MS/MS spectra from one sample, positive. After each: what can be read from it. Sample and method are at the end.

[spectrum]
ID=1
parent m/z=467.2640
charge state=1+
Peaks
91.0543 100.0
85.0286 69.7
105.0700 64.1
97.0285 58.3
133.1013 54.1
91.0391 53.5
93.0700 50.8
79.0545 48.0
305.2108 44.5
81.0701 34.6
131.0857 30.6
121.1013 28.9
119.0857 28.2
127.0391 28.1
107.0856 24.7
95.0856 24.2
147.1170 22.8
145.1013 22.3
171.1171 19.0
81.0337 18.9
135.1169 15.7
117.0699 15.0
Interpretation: Fragments with one fitting formula: 171.1171 C13H15+, 147.1170 C11H15+, 135.1169 C10H15+, 131.0857 C10H11+, 127.0391 C6H7O3+, 121.1013 C9H13+, 119.0857 C9H11+, 117.0699 C9H9+, 107.0856 C8H11+, 105.0700 C8H9+, 97.0285 C5H5O2+, 95.0856 C7H11+, 93.0700 C7H9+, 91.0543 C7H7+, 91.0391 C3H7O3+, 85.0286 C4H5O2+, 81.0701 C6H9+, 81.0337 C5H5O+, 79.0545 C6H7+. Commonly read as 91.0543 (benzyl or tropylium), though other structures fit. RT = 9.1 min

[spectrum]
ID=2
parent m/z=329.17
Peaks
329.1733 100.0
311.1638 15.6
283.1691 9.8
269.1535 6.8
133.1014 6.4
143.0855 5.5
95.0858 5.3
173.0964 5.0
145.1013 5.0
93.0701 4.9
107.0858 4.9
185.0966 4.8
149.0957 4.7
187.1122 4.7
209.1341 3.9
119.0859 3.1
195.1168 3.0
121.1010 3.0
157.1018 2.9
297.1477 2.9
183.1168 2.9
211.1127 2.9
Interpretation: Fragments with one fitting formula: 143.0855 C11H11+, 121.1010 C9H13+, 119.0859 C9H11+, 107.0858 C8H11+, 95.0858 C7H11+, 93.0701 C7H9+. RT = 9.1 min

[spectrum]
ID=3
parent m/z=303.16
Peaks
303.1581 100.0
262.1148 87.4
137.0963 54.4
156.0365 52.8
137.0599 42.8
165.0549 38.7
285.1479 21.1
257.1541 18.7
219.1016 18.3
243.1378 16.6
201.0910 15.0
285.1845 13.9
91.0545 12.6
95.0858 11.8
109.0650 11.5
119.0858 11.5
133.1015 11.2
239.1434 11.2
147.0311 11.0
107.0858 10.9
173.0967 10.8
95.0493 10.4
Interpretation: Fragments with one fitting formula: 137.0963 C9H13O+, 119.0858 C9H11+, 109.0650 C7H9O+, 107.0858 C8H11+, 95.0858 C7H11+, 95.0493 C6H7O+, 91.0545 C7H7+. RT = 9.2 min

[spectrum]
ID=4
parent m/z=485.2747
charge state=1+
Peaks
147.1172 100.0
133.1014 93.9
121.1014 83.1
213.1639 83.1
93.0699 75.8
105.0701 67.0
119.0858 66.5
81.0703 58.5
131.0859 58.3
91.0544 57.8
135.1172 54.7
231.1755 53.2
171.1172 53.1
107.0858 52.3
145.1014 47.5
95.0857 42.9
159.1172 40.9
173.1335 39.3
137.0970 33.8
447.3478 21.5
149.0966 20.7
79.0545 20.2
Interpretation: Fragments with one fitting formula: 173.1335 C13H17+, 171.1172 C13H15+, 159.1172 C12H15+, 149.0966 C10H13O+, 147.1172 C11H15+, 135.1172 C10H15+, 131.0859 C10H11+, 121.1014 C9H13+, 119.0858 C9H11+, 107.0858 C8H11+, 105.0701 C8H9+, 95.0857 C7H11+, 93.0699 C7H9+, 91.0544 C7H7+, 81.0703 C6H9+, 79.0545 C6H7+. Commonly read as 91.0544 (benzyl or tropylium), though other structures fit. RT = 9.2 min

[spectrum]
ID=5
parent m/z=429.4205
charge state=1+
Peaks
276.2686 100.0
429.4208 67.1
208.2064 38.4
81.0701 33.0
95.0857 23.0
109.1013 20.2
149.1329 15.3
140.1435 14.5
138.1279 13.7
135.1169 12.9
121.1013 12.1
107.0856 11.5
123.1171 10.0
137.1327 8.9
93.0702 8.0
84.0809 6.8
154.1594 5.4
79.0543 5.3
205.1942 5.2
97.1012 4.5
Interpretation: Fragments with one fitting formula: 154.1594 C10H20N+, 149.1329 C11H17+, 140.1435 C9H18N+, 138.1279 C9H16N+, 137.1327 C10H17+, 135.1169 C10H15+, 123.1171 C9H15+, 121.1013 C9H13+, 109.1013 C8H13+, 107.0856 C8H11+, 95.0857 C7H11+, 93.0702 C7H9+, 84.0809 C5H10N+, 81.0701 C6H9+, 79.0543 C6H7+. RT = 9.2 min

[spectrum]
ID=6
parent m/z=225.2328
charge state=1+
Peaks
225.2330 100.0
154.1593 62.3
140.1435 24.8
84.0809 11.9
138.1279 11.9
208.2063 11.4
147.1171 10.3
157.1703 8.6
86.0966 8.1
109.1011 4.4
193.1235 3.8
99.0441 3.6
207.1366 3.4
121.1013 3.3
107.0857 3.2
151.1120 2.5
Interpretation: Fragments with one fitting formula: 157.1703 C9H21N2+, 154.1593 C10H20N+, 140.1435 C9H18N+, 138.1279 C9H16N+, 109.1011 C8H13+, 86.0966 C5H12N+, 84.0809 C5H10N+. Commonly read as 84.0809 (lysine or pipecolate immonium), though other structures fit. RT = 9.2 min

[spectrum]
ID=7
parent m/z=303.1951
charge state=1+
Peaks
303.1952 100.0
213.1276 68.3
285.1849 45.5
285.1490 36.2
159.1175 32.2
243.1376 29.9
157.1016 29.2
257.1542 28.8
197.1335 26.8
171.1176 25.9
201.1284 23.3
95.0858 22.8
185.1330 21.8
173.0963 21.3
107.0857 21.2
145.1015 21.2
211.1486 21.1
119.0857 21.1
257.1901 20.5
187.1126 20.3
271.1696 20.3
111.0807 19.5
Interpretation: Fragments with one fitting formula: 171.1176 C13H15+, 159.1175 C12H15+, 119.0857 C9H11+, 111.0807 C7H11O+, 107.0857 C8H11+, 95.0858 C7H11+. RT = 9.2 min

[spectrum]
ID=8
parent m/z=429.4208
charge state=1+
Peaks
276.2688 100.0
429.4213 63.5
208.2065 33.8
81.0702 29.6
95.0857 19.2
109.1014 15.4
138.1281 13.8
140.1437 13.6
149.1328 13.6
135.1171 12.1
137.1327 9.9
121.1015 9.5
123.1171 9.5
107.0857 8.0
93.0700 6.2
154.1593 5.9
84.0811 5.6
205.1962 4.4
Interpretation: Fragments with one fitting formula: 154.1593 C10H20N+, 149.1328 C11H17+, 140.1437 C9H18N+, 138.1281 C9H16N+, 137.1327 C10H17+, 135.1171 C10H15+, 123.1171 C9H15+, 121.1015 C9H13+, 109.1014 C8H13+, 107.0857 C8H11+, 95.0857 C7H11+, 93.0700 C7H9+, 84.0811 C5H10N+, 81.0702 C6H9+. RT = 9.3 min

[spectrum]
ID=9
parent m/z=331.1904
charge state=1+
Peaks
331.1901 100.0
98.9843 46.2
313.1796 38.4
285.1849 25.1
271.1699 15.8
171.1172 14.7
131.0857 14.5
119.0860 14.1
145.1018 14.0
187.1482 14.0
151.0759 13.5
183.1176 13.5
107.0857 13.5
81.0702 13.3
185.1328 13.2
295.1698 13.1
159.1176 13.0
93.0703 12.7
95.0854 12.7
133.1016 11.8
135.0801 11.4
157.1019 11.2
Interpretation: Fragments with one fitting formula: 171.1172 C13H15+, 159.1176 C12H15+, 151.0759 C9H11O2+, 131.0857 C10H11+, 119.0860 C9H11+, 107.0857 C8H11+, 95.0854 C7H11+, 93.0703 C7H9+, 81.0702 C6H9+. RT = 9.3 min

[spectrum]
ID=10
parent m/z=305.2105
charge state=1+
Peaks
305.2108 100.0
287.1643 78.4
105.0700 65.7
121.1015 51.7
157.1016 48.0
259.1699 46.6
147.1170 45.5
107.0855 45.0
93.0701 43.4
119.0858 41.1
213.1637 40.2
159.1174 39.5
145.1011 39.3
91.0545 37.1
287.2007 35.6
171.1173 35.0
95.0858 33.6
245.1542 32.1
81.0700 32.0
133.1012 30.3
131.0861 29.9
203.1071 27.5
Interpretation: Fragments with one fitting formula: 171.1173 C13H15+, 159.1174 C12H15+, 147.1170 C11H15+, 131.0861 C10H11+, 121.1015 C9H13+, 119.0858 C9H11+, 107.0855 C8H11+, 105.0700 C8H9+, 95.0858 C7H11+, 93.0701 C7H9+, 91.0545 C7H7+, 81.0700 C6H9+. Commonly read as 91.0545 (benzyl or tropylium), though other structures fit. RT = 9.3 min

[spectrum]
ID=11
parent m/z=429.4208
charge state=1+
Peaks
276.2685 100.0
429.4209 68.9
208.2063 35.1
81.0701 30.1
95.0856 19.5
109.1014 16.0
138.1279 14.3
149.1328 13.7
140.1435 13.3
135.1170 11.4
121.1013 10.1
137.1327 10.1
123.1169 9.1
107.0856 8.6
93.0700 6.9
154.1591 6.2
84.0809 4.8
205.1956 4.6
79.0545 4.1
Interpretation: Fragments with one fitting formula: 154.1591 C10H20N+, 149.1328 C11H17+, 140.1435 C9H18N+, 138.1279 C9H16N+, 137.1327 C10H17+, 135.1170 C10H15+, 123.1169 C9H15+, 121.1013 C9H13+, 109.1014 C8H13+, 107.0856 C8H11+, 95.0856 C7H11+, 93.0700 C7H9+, 81.0701 C6H9+. RT = 9.4 min

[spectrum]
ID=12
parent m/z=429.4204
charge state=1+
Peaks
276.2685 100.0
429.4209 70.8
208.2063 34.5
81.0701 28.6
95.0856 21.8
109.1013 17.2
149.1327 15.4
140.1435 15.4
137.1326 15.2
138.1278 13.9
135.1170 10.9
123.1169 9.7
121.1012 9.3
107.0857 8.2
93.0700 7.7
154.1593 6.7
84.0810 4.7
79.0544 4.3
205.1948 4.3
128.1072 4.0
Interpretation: Fragments with one fitting formula: 154.1593 C10H20N+, 149.1327 C11H17+, 140.1435 C9H18N+, 138.1278 C9H16N+, 137.1326 C10H17+, 135.1170 C10H15+, 123.1169 C9H15+, 121.1012 C9H13+, 109.1013 C8H13+, 107.0857 C8H11+, 95.0856 C7H11+, 93.0700 C7H9+, 81.0701 C6H9+. RT = 9.5 min

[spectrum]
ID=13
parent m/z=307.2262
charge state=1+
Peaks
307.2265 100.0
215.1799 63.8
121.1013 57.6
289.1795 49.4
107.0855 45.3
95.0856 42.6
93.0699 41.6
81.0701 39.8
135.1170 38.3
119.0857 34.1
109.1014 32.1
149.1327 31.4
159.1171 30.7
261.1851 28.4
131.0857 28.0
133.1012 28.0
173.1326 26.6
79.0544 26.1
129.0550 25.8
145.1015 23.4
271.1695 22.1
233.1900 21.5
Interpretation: Fragments with one fitting formula: 173.1326 C13H17+, 159.1171 C12H15+, 149.1327 C11H17+, 135.1170 C10H15+, 131.0857 C10H11+, 129.0550 C6H9O3+, 121.1013 C9H13+, 119.0857 C9H11+, 109.1014 C8H13+, 107.0855 C8H11+, 95.0856 C7H11+, 93.0699 C7H9+, 81.0701 C6H9+, 79.0544 C6H7+. RT = 9.5 min

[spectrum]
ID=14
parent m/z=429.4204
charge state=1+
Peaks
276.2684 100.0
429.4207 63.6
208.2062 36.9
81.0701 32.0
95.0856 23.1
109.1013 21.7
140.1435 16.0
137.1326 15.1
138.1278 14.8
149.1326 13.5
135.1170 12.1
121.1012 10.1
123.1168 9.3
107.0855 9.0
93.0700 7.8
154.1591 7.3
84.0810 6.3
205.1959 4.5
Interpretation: Fragments with one fitting formula: 154.1591 C10H20N+, 149.1326 C11H17+, 140.1435 C9H18N+, 138.1278 C9H16N+, 137.1326 C10H17+, 135.1170 C10H15+, 123.1168 C9H15+, 121.1012 C9H13+, 109.1013 C8H13+, 107.0855 C8H11+, 95.0856 C7H11+, 93.0700 C7H9+, 84.0810 C5H10N+, 81.0701 C6H9+. RT = 9.6 min

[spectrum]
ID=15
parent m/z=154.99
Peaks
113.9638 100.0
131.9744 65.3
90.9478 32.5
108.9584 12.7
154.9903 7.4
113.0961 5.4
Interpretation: Reads as iron adduct ion (FeC4H7N2O+). RT = 9.6 min

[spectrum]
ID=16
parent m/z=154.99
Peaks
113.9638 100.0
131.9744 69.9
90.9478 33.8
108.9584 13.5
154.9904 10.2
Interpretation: Reads as iron adduct ion (FeC4H7N2O+). RT = 9.7 min

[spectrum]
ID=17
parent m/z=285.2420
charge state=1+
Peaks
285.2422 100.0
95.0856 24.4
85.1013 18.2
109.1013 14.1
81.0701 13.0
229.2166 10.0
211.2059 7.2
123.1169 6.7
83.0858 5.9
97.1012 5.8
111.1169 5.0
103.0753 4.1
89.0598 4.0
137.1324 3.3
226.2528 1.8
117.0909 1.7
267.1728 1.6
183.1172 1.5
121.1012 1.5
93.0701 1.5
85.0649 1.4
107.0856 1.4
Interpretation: Fragments with one fitting formula: 137.1324 C10H17+, 123.1169 C9H15+, 111.1169 C8H15+, 109.1013 C8H13+, 103.0753 C5H11O2+, 97.1012 C7H13+, 95.0856 C7H11+, 89.0598 C4H9O2+, 85.1013 C6H13+, 85.0649 C5H9O+, 83.0858 C6H11+, 81.0701 C6H9+. Commonly read as 89.0598 (polyethylene glycol unit), though other structures fit. RT = 9.7 min

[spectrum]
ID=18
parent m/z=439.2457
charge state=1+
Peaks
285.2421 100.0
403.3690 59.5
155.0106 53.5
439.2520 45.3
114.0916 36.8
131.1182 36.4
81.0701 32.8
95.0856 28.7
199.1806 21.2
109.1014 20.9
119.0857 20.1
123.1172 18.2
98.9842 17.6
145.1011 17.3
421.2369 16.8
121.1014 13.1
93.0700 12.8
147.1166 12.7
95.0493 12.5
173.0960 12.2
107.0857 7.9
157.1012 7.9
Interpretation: Fragments with one fitting formula: 147.1166 C11H15+, 131.1182 C6H15N2O+, 123.1172 C9H15+, 121.1014 C9H13+, 119.0857 C9H11+, 114.0916 C6H12NO+, 109.1014 C8H13+, 107.0857 C8H11+, 95.0856 C7H11+, 95.0493 C6H7O+, 93.0700 C7H9+, 81.0701 C6H9+. RT = 9.7 min

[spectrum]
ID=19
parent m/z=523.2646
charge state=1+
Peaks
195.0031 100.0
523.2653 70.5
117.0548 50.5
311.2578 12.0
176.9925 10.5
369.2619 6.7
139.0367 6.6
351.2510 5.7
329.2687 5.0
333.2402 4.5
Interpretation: Fragments with one fitting formula: 117.0548 C5H9O3+. RT = 9.8 min

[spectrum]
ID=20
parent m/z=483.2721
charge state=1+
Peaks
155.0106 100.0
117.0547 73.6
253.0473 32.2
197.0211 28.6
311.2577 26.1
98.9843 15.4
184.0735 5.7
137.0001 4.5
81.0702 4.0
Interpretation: Fragments with one fitting formula: 117.0547 C5H9O3+. RT = 9.8 min

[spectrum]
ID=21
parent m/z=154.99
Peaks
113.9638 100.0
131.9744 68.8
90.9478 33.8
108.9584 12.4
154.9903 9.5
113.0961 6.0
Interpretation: Reads as iron adduct ion (FeC4H7N2O+). RT = 9.9 min

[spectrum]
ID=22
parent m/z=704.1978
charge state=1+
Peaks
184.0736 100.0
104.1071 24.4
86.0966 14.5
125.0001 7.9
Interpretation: Fragments with one fitting formula: 104.1071 C5H14NO+, 86.0966 C5H12N+. Commonly read as 104.1071 (choline), though other structures fit. RT = 10.0 min

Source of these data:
Source given for the study: environmental samples
Acquired on: Q Exactive
Preparation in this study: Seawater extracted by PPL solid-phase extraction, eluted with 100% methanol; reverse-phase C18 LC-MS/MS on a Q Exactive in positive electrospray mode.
Material: seawater dissolved organic matter
Extract: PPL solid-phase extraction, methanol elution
Latitude and longitude as deposited: 34.85 N, 121.43 W
Method: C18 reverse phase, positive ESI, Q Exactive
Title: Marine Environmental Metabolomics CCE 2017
